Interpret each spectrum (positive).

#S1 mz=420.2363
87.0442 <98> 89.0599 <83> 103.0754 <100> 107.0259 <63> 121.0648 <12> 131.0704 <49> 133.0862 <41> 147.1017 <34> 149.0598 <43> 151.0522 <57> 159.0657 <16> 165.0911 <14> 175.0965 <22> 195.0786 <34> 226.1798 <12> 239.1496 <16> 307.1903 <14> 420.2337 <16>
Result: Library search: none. Tentative formulas, best first: C21H35NNaO6+, score 0.11. Fragments with one fitting formula: 147.1017 C7H15O3+, 131.0704 C6H11O3+, 103.0754 C5H11O2+, 89.0599 C4H9O2+, 87.0442 C4H7O2+. Possible markers: 89.0599 (polyethylene glycol unit). Retention time: 350 s.

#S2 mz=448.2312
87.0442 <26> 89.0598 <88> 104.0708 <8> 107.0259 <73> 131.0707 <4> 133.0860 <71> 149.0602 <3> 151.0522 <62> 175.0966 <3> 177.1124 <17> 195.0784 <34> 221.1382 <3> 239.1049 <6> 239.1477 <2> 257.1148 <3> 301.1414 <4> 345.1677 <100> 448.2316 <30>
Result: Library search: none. No confident formula. Fragments with one fitting formula: 104.0708 C4H10NO2+, 89.0598 C4H9O2+, 87.0442 C4H7O2+. Possible markers: 89.0598 (polyethylene glycol unit). Retention time: 351 s.

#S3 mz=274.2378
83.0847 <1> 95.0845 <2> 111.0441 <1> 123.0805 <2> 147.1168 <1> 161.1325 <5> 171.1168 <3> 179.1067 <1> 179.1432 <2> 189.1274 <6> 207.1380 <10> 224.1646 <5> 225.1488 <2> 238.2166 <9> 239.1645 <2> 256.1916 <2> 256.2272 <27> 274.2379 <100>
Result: Peaks explained: 256.2272 C15H30NO2+, 238.2166 C15H28NO+, 179.1432 C12H19O+, 161.1325 C12H17+. Ion C15H32NO3+, likely [M+H]+ of C15H31NO3; structure open. Retention time: 352 s.

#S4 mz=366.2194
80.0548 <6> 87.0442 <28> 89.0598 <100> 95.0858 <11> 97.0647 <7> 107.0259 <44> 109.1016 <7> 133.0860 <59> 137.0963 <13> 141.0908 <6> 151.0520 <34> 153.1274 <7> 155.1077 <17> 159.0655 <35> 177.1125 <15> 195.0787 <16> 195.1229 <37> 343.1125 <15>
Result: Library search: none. No confident formula. Fragments with one fitting formula: 159.0655 C7H11O4+, 137.0963 C9H13O+, 95.0858 C7H11+, 89.0598 C4H9O2+, 87.0442 C4H7O2+. Possible markers: 89.0598 (polyethylene glycol unit). Retention time: 356 s.

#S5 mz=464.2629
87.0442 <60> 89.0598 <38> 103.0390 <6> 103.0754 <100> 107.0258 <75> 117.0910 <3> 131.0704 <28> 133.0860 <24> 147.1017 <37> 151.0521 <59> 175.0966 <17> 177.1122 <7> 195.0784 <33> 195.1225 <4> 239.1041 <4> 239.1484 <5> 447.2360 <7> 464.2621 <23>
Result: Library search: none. No confident formula. Fragments with one fitting formula: 147.1017 C7H15O3+, 131.0704 C6H11O3+, 103.0754 C5H11O2+, 89.0598 C4H9O2+, 87.0442 C4H7O2+. Possible markers: 89.0598 (polyethylene glycol unit). Retention time: 357 s.

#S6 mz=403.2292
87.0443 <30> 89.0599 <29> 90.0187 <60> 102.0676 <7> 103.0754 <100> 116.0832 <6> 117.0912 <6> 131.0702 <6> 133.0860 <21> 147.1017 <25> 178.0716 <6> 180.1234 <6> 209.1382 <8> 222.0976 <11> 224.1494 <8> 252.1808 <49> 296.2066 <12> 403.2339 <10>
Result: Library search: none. No confident formula. Fragments with one fitting formula: 147.1017 C7H15O3+, 117.0912 C6H13O2+, 103.0754 C5H11O2+, 89.0599 C4H9O2+, 87.0443 C4H7O2+. Possible markers: 89.0599 (polyethylene glycol unit). Retention time: 359 s.

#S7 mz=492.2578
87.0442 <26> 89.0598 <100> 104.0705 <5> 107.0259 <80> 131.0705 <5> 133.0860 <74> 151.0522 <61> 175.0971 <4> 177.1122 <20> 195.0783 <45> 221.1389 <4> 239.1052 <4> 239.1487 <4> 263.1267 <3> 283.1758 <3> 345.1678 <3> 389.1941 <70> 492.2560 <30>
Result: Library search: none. No confident formula. Fragments with one fitting formula: 131.0705 C6H11O3+, 104.0705 C4H10NO2+, 89.0598 C4H9O2+, 87.0442 C4H7O2+. Possible markers: 89.0598 (polyethylene glycol unit). Retention time: 360 s.

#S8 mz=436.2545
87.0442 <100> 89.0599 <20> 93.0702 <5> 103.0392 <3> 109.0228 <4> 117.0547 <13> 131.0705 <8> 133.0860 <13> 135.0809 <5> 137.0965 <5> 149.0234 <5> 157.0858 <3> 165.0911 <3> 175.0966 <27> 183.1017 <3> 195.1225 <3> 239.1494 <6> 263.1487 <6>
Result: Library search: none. Tentative formulas, best first: C20H38NO9+, score 0.87. Top candidate: [M+NH4]+ of C20H34O9. Assuming C20H38NO9+: assigned ions: 175.0966 C8H15O4+, 117.0547 C5H9O3+, 89.0599 C4H9O2+, 87.0442 C4H7O2+. Retention time: 360 s.

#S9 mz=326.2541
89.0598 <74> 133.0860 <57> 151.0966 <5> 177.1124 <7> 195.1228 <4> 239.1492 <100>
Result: Fragment formulas: 239.1492 C10H23O6+, 89.0598 C4H9O2+. Tentative composition C15H36NO6+. Retention time: 363 s.
Candidates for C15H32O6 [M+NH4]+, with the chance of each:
2-[2-[2-[2-(2-pentoxyethoxy)ethoxy]ethoxy]ethoxy]ethanol, CCCCCOCCOCCOCCOCCOCCO: 0.16
not listed: 0.84

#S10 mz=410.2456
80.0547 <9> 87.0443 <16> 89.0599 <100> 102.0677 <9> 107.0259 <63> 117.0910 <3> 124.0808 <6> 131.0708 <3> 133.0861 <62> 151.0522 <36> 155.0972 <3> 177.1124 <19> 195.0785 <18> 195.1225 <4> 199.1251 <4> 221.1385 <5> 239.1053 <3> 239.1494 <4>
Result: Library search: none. No confident formula. Fragments with one fitting formula: 89.0599 C4H9O2+, 87.0443 C4H7O2+. Possible markers: 89.0599 (polyethylene glycol unit). Retention time: 365 s.

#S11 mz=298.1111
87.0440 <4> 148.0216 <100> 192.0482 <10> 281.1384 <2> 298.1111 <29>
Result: Assigned ions: 192.0482 C10H10NOS+, 148.0216 C8H6NS+. Ion C14H20NO4S+, likely [M+H]+ of C14H19NO4S; structure open. Retention time: 365 s.
Candidates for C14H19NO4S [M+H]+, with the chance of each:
OCCOCCOCCOCc1nc2ccccc2s1 (in silico): 0.22
not listed: 0.78

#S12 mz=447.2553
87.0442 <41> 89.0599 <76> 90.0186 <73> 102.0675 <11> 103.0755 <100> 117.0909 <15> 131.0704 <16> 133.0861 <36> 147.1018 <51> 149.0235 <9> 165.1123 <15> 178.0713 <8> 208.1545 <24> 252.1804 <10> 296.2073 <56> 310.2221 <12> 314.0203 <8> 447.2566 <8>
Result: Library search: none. No confident formula. Fragments with one fitting formula: 147.1018 C7H15O3+, 131.0704 C6H11O3+, 103.0755 C5H11O2+, 89.0599 C4H9O2+, 87.0442 C4H7O2+. Possible markers: 89.0599 (polyethylene glycol unit). Retention time: 369 s.

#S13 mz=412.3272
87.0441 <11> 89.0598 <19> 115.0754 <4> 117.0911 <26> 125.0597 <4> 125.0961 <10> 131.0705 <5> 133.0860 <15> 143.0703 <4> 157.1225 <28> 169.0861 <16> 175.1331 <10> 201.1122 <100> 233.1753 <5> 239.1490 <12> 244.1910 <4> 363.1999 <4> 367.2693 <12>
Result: Tentative composition C20H46NO7+. The call may need more than this one scan. Retention time: 371 s.

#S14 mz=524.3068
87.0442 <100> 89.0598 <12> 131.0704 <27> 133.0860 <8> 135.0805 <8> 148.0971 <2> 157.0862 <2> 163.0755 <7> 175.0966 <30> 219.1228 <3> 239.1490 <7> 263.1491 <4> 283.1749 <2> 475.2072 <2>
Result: Assigned ions: 175.0966 C8H15O4+, 131.0704 C6H11O3+, 87.0442 C4H7O2+. Tentative composition C24H46NO11+. Retention time: 371 s.

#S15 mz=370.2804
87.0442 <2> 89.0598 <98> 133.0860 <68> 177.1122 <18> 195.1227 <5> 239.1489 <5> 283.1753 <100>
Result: Tentative composition C17H40NO7+. Retention time: 373 s.

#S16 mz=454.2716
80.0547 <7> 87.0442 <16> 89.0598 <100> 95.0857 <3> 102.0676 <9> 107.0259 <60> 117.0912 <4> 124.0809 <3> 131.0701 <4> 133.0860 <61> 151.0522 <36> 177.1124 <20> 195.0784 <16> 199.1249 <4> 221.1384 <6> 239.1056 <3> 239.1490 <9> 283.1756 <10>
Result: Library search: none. Tentative formulas, best first: C24H41NO5P+, score 0.23. Fragments with one fitting formula: 89.0598 C4H9O2+, 87.0442 C4H7O2+. Possible markers: 89.0598 (polyethylene glycol unit). Retention time: 374 s.

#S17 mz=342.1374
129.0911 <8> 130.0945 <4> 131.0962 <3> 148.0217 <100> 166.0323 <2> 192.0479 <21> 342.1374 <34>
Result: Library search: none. Tentative formulas, best first: C16H24NO5S+, score 0.79. Assuming C16H24NO5S+: fragment formulas: 192.0479 C10H10NOS+, 148.0217 C8H6NS+. Retention time: 375 s.

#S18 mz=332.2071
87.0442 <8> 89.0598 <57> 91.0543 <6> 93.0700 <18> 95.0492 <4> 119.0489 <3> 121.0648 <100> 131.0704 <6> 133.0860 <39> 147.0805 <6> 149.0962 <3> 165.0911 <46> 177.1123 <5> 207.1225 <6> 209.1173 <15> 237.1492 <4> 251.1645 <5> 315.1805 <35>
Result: Peaks explained: 315.1805 C16H27O6+, 165.0911 C10H13O2+, 121.0648 C8H9O+, 89.0598 C4H9O2+. [M+NH4]+ of C16H26O6, probably 2-[2-[2-[2-(2-phenoxyethoxy)ethoxy]ethoxy]ethoxy]ethanol, OCCOCCOCCOCCOCCOc1ccccc1. Likely class: Phenol ethers. Retention time: 378 s.
Candidates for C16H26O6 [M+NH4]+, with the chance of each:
2-[2-[2-[2-(2-phenoxyethoxy)ethoxy]ethoxy]ethoxy]ethanol, OCCOCCOCCOCCOCCOc1ccccc1: 0.76
not listed: 0.24

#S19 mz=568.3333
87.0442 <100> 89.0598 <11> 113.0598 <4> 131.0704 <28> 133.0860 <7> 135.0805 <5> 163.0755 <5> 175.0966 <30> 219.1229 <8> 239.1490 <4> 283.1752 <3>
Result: Assigned ions: 219.1229 C10H19O5+, 175.0966 C8H15O4+, 135.0805 C9H11O+, 131.0704 C6H11O3+, 89.0598 C4H9O2+, 87.0442 C4H7O2+. Tentative composition C26H50NO12+. Retention time: 379 s.

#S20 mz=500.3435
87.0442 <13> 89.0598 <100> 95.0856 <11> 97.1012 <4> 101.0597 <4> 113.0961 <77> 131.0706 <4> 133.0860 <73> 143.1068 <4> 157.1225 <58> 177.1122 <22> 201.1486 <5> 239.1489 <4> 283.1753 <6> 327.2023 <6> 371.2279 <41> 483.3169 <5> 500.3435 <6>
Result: Assigned ions: 371.2279 C16H35O9+, 157.1225 C9H17O2+, 113.0961 C7H13O+, 89.0598 C4H9O2+. Tentative composition C23H50NO10+. Retention time: 380 s.

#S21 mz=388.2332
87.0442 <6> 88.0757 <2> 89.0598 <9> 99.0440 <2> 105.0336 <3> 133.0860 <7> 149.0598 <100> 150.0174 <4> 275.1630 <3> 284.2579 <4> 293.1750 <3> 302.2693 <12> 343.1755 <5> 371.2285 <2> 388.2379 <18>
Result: Tentative composition C19H34NO7+. The call may need more than this one scan. Retention time: 381 s.

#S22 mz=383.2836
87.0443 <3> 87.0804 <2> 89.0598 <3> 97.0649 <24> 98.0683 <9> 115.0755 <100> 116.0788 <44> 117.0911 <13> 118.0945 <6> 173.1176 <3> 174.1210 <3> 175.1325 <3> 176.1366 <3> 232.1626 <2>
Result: Ion C18H40NO7+, likely [M+NH4]+ of C18H36O7; structure open. The selected precursor is its M+1 isotope peak. Retention time: 382 s.

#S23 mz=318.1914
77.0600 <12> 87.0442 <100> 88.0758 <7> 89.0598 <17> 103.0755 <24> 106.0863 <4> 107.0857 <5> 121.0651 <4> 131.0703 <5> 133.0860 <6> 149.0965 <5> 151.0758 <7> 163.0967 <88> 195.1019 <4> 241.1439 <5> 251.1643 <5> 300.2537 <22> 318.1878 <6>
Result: Tentative composition C15H28NO6+. Retention time: 382 s.

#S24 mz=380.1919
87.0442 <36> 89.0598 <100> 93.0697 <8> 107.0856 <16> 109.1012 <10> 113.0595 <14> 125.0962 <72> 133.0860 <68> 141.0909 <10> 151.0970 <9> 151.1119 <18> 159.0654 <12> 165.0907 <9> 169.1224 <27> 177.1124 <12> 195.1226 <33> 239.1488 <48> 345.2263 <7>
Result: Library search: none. Tentative formulas, best first: C16H30NO9+, score 0.89. Top candidate: [M+NH4]+ of C16H26O9. Assuming C16H30NO9+: peaks explained: 239.1488 C10H23O6+, 195.1226 C8H19O5+, 169.1224 C10H17O2+, 125.0962 C8H13O+, 89.0598 C4H9O2+, 87.0442 C4H7O2+. Precursor loses C8H13NO5 to 177.1124. Retention time: 383 s.

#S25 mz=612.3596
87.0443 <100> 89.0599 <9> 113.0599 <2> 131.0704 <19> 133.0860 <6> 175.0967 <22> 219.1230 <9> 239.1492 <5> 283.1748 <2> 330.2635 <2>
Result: Fragment formulas: 175.0967 C8H15O4+, 131.0704 C6H11O3+, 87.0443 C4H7O2+. Tentative composition C28H54NO13+. Retention time: 385 s.

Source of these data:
Source given for the study: Ocean Environmental Samples
Acquired on: Q Exactive
Method: Q Exactive LC-MS
Project: 220420 PlumesBlooms EnvMetabOrbi
Keywords: Ocean
